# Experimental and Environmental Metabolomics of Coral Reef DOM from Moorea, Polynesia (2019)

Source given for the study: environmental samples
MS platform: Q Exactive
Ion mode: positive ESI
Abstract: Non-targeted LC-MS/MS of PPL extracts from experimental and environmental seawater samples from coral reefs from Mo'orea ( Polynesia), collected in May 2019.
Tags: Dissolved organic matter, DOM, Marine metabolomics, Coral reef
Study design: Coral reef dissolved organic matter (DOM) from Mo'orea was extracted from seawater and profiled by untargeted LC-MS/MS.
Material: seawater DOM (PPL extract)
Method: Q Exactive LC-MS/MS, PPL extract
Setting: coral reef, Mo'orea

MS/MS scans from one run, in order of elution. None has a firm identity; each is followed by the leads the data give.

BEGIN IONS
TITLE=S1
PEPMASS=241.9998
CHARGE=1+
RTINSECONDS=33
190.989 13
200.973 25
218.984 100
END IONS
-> Likely inorganic or metal-containing ion.

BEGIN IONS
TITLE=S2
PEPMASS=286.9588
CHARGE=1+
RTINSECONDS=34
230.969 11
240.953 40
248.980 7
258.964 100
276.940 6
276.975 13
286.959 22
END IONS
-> Likely inorganic or metal-containing ion.

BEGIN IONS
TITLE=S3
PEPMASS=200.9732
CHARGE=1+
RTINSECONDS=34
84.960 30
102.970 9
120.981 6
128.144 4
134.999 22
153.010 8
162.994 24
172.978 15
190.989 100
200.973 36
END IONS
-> Likely calcium adduct ion: CaC8H3NO3+.

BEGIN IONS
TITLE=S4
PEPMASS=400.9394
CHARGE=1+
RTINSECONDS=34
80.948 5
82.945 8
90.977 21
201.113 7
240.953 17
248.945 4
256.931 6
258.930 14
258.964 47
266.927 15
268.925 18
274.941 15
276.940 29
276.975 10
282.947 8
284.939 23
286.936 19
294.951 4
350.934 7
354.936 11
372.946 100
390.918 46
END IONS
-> Likely inorganic or metal-containing ion.

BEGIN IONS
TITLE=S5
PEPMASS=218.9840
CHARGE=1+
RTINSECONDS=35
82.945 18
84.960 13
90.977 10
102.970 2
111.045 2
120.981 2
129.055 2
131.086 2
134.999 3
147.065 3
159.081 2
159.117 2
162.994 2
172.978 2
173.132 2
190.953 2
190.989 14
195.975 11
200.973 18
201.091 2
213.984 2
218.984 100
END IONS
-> Likely inorganic or metal-containing ion. This scan alone may not settle the call.

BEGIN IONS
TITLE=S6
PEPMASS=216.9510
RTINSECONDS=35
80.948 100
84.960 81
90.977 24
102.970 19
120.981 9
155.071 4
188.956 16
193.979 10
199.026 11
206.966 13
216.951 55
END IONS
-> Likely inorganic or metal-containing ion.

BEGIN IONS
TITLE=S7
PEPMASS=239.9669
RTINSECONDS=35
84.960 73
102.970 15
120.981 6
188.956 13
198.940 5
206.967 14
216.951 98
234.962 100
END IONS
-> Likely inorganic or metal-containing ion.

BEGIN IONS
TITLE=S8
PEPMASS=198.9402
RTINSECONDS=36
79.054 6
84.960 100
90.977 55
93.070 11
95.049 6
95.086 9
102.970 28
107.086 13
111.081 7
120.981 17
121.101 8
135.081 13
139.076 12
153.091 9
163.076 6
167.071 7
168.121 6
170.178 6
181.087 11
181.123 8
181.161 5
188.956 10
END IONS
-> Likely calcium adduct ion: CaCH3O9+.

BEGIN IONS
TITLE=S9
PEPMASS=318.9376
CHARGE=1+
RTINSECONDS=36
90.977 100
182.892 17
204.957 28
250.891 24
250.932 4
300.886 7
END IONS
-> Likely inorganic or metal-containing ion.

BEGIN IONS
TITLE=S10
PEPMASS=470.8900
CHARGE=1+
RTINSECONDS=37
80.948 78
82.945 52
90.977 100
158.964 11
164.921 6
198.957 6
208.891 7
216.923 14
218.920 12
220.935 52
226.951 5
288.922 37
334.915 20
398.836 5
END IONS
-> Likely inorganic or metal-containing ion.

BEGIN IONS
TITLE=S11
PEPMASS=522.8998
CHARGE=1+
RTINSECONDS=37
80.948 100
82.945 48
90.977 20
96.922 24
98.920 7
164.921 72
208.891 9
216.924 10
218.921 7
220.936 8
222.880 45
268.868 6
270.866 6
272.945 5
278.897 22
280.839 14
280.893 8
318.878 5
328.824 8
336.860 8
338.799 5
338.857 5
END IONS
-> Likely inorganic or metal-containing ion.

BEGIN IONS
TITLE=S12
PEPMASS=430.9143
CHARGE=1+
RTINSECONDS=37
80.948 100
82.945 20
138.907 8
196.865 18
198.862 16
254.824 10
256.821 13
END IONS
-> Likely inorganic or metal-containing ion.

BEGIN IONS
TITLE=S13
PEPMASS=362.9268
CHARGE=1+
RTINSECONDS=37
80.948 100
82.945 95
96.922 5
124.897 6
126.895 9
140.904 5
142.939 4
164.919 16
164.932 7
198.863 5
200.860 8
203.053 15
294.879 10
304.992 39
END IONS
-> Likely inorganic or metal-containing ion.

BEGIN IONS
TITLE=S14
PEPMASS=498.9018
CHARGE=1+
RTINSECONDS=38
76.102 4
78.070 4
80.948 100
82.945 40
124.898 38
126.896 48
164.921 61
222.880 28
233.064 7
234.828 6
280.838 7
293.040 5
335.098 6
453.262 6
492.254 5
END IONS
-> Likely inorganic or metal-containing ion.

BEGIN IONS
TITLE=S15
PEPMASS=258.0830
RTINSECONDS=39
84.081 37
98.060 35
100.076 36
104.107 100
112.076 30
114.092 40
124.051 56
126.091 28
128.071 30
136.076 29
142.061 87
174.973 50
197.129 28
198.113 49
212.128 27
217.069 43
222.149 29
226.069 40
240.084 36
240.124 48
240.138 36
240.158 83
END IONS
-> Low-mass fragments fit 142.061 C5H8N3O2+, 136.076 C8H10NO+, 124.051 C5H6N3O+, 100.076 C5H10NO+. Commonly read as 136.076 (tyrosine immonium), though other structures fit.

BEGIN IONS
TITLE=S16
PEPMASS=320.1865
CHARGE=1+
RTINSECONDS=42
164.144 2 C11H18N+
176.107 1 C11H14NO+
176.144 1 C12H18N+
202.124 1 C13H16NO+
230.154 1 C15H20NO+ loss of C3H6O3
246.149 2 C15H20NO2+ loss of C3H6O2
256.134 1 C16H18NO2+ loss of C2H8O2
258.150 1 C16H20NO2+ loss of C2H6O2
267.087 1
274.146 1
276.164 1
278.140 1
284.128 1
284.165 1 C18H22NO2+ loss of 2 H2O
302.107 1
302.141 3
302.176 2 C18H24NO3+ loss of H2O
303.107 1
303.133 1
320.186 100 C18H26NO4+ (precursor)
END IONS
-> Ion formula probably C18H26NO4+. This scan alone may not settle the call.

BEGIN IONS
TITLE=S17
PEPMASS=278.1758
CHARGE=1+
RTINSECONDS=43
160.113 1 C11H14N+
174.128 1 C12H16N+
190.087 1 C11H12NO2+ loss of C5H12O
204.102 1 C12H14NO2+ loss of C4H10O
204.139 1 C13H18NO+ loss of C3H6O2
214.124 1
216.138 1 C14H18NO+ loss of C2H6O2
218.118 1 C13H16NO2+ loss of C3H8O
218.154 1 C14H20NO+ loss of C2H4O2
232.098 1
232.133 2 C14H18NO2+ loss of C2H6O
232.169 1 C15H22NO+ loss of CH2O2
234.112 1 C13H16NO3+ loss of C3H8
234.148 1
242.118 1
242.155 1 C16H20NO+ loss of 2 H2O
246.113 1
260.093 2
260.129 4
260.166 3 C16H22NO2+ loss of H2O
261.126 1
278.176 100 C16H24NO3+ (precursor)
END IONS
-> Ion formula probably C16H24NO3+.

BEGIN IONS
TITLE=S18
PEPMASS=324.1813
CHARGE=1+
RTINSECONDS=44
85.029 1 C4H5O2+
87.044 1 C4H7O2+
95.049 1 C6H7O+
98.060 1 C5H8NO+
99.044 1 C5H7O2+
111.044 1 C6H7O2+
121.029 1 C7H5O2+
126.055 1 C6H8NO2+
130.087 3 C6H12NO2+
138.128 12 C9H16N+
144.102 1 C7H14NO2+
192.138 1 C12H18NO+
264.159 1 C15H22NO3+ loss of C2H4O2
278.105 1
279.135 1
292.140 2
306.100 2
306.136 1
306.157 2
307.095 1
307.130 3
324.181 100 C17H26NO5+ (precursor)
END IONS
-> Ion formula probably C17H26NO5+. This scan alone may not settle the call.
Candidates, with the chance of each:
  Tenulin, CC1CC2OC(=O)C3(C)C2C(OC3(C)O)C2(C)C(=O)C=CC12 as [M+NH4]+, p=6%
  17-hydroxylated guignardone A, C=C(CO)C1CCC2(C)OC3=C(CC12)C(=O)C1(O)COC3C1 as [M+NH4]+, p=5%
  Alloxydim, C=CCON=C(CCC)C1=C(O)C(C(=O)OC)C(C)(C)CC1=O as [M+H]+, p=4%
  not listed, p=85%

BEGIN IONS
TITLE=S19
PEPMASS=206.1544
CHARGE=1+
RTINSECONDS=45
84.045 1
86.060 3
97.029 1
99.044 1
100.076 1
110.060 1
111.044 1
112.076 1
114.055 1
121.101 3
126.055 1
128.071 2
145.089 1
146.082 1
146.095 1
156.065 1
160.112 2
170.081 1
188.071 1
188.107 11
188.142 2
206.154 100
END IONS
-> Ion formula probably C13H20NO+. This scan alone may not settle the call.

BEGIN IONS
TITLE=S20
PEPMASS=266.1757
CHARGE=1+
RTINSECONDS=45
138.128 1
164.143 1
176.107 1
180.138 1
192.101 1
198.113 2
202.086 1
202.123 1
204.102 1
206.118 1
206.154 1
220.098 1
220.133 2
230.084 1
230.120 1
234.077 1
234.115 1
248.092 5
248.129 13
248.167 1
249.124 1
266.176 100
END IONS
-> Ion formula C15H24NO3+; adduct and structure open. This scan alone may not settle the call.

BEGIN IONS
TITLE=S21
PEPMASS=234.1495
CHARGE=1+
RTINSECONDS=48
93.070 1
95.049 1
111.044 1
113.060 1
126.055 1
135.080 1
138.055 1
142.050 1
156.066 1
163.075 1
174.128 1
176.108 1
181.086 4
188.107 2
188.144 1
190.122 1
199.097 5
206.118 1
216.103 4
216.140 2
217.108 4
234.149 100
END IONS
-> Ion formula probably C14H20NO2+. This scan alone may not settle the call.

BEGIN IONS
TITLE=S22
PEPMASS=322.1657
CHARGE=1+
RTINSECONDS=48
85.029 2 C4H5O2+
95.049 1 C6H7O+
97.029 4 C5H5O2+
99.044 1 C5H7O2+
111.044 1 C6H7O2+
127.040 2 C6H7O3+
129.019 3 C5H5O4+
132.066 1 C5H10NO3+
135.045 1 C8H7O2+
138.055 1 C7H8NO2+
146.081 2 C6H12NO3+
166.123 2 C10H16NO+
172.061 1 C7H10NO4+
176.093 2 C7H14NO4+
185.081 2 C9H13O4+
190.071 1 C7H12NO5+
208.047 2
278.146 1
304.122 3
304.160 3
305.115 2
322.166 100 C17H24NO5+ (precursor)
END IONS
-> Ion formula probably C17H24NO5+.
